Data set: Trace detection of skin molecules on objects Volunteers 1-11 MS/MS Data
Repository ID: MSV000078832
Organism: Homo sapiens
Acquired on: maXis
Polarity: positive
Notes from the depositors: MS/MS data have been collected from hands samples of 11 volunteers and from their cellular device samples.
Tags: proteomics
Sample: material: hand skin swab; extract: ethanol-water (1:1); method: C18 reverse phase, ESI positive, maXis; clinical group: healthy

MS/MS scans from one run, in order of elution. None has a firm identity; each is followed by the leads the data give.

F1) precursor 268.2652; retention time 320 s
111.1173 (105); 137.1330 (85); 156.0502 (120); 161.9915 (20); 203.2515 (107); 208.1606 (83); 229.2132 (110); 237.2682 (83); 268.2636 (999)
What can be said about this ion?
No confident formula. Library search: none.

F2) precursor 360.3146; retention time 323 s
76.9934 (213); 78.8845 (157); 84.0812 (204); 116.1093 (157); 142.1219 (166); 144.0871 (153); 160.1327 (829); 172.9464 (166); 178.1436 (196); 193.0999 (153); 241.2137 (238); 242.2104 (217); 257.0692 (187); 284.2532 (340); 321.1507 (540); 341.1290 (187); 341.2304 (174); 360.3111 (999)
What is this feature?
Ion formula probably C20H42NO4+. Much of the strong signal is not assigned to this ion.

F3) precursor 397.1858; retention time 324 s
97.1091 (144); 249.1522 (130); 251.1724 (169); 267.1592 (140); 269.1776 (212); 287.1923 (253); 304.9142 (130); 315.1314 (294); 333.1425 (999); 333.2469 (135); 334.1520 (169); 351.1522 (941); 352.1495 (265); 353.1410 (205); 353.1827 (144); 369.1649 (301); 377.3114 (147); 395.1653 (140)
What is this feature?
Ranked ion formulas (unconfirmed): C16H33N2O5S2+ 0.11. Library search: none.

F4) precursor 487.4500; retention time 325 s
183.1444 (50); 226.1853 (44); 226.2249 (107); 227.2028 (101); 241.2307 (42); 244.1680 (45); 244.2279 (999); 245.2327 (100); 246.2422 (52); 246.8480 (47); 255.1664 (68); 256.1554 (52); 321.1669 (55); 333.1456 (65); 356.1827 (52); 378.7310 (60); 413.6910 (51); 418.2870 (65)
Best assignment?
Ion formula probably C28H59N2O4+.
Annotated peaks: m/z 244.2279 C14H30NO2+ | m/z 246.2422 C14H32NO2+

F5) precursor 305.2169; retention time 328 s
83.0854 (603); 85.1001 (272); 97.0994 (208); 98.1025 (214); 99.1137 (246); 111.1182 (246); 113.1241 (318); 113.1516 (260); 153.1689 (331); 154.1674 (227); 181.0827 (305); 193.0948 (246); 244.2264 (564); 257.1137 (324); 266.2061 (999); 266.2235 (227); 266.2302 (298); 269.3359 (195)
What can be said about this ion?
No confident formula. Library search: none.

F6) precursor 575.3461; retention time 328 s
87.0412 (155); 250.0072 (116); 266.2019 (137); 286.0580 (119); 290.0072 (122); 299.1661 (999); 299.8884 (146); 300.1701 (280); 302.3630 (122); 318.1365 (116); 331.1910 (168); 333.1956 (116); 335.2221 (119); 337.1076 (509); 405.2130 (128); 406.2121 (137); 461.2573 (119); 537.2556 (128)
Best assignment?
Ion formula probably C29H51O11+. The call may need more than this one scan. Much of the strong signal is not assigned to this ion.

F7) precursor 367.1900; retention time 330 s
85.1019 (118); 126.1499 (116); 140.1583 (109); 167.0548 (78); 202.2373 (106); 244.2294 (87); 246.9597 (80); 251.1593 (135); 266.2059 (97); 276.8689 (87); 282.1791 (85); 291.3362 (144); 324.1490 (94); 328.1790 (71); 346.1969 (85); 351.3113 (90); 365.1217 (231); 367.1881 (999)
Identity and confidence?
Ion formula probably C21H28NaO4+. Another ion of the same compound would help confirm this.

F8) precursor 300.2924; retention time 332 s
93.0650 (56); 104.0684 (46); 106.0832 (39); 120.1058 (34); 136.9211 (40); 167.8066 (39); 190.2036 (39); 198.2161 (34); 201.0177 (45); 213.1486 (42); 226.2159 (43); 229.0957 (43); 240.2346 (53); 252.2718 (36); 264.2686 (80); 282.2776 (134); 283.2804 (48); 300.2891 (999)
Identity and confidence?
Likely formula C18H37NO2 ([M+H]+, ion C18H38NO2+).

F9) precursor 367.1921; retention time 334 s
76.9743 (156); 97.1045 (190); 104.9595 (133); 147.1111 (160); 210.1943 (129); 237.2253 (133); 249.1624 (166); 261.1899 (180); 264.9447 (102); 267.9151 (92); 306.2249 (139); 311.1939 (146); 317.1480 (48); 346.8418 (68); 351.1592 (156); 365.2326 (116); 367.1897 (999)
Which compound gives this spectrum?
Ion formula probably C21H28NaO4+. Another ion of the same compound would help confirm this.

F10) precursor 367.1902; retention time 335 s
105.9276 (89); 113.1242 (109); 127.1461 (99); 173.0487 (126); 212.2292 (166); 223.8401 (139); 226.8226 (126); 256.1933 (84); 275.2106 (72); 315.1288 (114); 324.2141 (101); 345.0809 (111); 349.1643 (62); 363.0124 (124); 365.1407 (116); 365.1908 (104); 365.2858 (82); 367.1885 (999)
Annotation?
Ion formula probably C21H28NaO4+. Another ion of the same compound would help confirm this. Much of the strong signal is not assigned to this ion.

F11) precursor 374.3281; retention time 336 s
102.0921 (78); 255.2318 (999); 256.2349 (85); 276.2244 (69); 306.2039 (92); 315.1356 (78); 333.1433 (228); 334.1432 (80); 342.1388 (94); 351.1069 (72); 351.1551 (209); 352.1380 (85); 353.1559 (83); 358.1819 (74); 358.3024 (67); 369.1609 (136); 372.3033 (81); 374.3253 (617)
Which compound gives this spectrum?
Ion formula probably C21H44NO4+. This scan alone may not settle the call.
Annotated peaks: m/z 102.0921 C5H12NO+ | m/z 255.2318 C16H31O2+ | m/z 374.3253 precursor

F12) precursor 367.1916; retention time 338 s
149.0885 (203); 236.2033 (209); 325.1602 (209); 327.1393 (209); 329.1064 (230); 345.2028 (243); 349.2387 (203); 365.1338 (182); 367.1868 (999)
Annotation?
Ion formula probably C21H28NaO4+. Another ion of the same compound would help confirm this.

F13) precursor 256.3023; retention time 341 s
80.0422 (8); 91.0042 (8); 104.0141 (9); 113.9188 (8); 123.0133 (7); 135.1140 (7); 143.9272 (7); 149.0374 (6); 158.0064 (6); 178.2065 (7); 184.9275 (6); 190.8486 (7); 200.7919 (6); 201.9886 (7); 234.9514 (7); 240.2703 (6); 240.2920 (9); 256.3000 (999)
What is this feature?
Ion formula probably C17H38N+.

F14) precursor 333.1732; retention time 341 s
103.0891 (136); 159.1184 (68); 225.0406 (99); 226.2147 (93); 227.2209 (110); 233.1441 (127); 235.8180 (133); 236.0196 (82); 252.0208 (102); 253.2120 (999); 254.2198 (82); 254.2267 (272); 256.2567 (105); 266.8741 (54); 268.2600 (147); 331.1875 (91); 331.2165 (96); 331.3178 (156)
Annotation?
[M+Na]+ of C14H30O5S; a weak lead is C12-ae1s (tentative), CCCCCCCCCCCCOCCOS(=O)(=O)O or something close to it. Much of the strong signal is not assigned to this ion.

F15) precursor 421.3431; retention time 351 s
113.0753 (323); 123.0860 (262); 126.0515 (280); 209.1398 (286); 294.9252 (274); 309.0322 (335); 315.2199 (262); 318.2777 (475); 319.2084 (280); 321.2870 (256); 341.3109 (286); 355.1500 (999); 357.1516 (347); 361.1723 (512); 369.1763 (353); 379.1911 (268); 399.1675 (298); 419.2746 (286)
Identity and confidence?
Ion formula probably C23H46N2NaO3+. This scan alone may not settle the call. Much of the strong signal is not assigned to this ion.

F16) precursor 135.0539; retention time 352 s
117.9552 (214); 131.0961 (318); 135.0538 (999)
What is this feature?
Ion formula probably C5H8N2NaO+. Another ion of the same compound would help confirm this.

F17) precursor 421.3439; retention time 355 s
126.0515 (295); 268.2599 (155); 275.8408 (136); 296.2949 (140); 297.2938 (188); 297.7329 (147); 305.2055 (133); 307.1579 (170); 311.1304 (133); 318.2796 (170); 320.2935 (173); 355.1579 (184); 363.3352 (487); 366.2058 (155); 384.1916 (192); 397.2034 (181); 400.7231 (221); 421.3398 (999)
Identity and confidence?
Ion formula probably C23H46N2NaO3+. This scan alone may not settle the call. Much of the strong signal is not assigned to this ion.

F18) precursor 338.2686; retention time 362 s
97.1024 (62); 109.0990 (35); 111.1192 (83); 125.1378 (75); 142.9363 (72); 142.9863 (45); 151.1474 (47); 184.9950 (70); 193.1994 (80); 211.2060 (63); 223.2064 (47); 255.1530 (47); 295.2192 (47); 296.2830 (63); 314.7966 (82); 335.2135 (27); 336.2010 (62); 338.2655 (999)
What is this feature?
The ion is C18H37NNaO3+. Another ion of the same compound would help confirm this.

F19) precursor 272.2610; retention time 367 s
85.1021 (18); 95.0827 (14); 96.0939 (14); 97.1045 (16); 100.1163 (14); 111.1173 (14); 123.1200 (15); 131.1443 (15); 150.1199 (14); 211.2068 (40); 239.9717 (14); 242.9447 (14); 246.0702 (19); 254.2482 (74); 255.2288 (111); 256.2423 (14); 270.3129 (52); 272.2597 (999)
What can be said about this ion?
Likely formula C16H33NO2 ([M+H]+, ion C16H34NO2+).

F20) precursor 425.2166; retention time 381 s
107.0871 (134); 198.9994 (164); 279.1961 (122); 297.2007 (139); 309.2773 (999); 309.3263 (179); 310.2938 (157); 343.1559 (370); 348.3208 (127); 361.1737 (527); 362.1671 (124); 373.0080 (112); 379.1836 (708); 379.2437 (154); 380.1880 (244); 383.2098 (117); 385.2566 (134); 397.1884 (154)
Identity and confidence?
No confident formula. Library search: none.

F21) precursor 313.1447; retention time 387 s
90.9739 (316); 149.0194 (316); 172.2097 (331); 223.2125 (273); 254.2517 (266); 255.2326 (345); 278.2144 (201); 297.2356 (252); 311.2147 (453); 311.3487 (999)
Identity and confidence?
The ion is C19H21O4+. This scan alone may not settle the call. Much of the strong signal is not assigned to this ion.

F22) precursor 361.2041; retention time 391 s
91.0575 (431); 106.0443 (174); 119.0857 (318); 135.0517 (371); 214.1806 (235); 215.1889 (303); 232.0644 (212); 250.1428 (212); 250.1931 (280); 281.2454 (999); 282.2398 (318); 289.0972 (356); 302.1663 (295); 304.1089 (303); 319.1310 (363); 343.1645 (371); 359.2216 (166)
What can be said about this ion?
Neutral losses: SO3 to 281.2454. No confident formula. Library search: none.

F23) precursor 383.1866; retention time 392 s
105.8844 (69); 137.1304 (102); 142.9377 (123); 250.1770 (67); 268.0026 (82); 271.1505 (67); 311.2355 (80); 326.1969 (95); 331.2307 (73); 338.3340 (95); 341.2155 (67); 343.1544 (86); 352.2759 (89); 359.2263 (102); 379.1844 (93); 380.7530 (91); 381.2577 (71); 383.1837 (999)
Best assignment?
Ion formula probably C21H28NaO5+. This scan alone may not settle the call.

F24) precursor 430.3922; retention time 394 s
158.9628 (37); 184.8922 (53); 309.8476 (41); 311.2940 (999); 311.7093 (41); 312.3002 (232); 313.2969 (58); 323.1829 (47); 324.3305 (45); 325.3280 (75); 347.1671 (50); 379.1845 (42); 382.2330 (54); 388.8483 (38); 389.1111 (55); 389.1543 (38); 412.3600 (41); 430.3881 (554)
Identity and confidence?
Ion formula probably C25H52NO4+.
Annotated peaks: m/z 311.2940 C20H39O2+ | m/z 430.3881 precursor

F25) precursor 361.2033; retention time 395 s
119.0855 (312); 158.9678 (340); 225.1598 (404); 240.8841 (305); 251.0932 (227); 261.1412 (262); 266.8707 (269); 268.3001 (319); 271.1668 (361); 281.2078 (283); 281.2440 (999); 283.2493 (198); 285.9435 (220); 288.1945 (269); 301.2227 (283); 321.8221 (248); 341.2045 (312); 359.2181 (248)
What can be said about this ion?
Ion formula probably C17H25N6O3+. The call may need more than this one scan. Much of the strong signal is not assigned to this ion.
